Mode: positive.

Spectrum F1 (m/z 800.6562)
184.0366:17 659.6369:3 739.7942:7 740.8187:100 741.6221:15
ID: Best ion formula, uncertain: C46H91NO7P+. This scan alone may not settle the call. Some main peaks are unassigned, so the spectrum may be mixed. RT = 1442 s

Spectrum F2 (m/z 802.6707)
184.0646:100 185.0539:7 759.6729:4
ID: Best ion formula, uncertain: C46H93NO7P+. This scan alone may not settle the call. RT = 1446 s

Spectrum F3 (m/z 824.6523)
146.9826:73[C2H5NaO4P+] 184.0743:7 619.6057:50[C41H79O3+] 640.6034:14[C41H79NNaO2+] 641.5928:32 764.5937:5 765.5814:100[C43H83NaO7P+] 824.6566:11[C46H92NNaO7P+ precursor]
ID: Best ion formula, uncertain: C46H92NNaO7P+. Likely class: Glycerophospholipids. RT = 1447 s

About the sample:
Sample origin: Homo sapiens
Mass spectrometer: LTQ Orbitrap Velos
Preparation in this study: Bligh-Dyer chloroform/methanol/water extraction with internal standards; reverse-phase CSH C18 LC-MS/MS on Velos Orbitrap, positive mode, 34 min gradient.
Material: cells
Time: 48 h
Treatment: viral protein NSP7 plasmid
Strain: HEK293T
Study: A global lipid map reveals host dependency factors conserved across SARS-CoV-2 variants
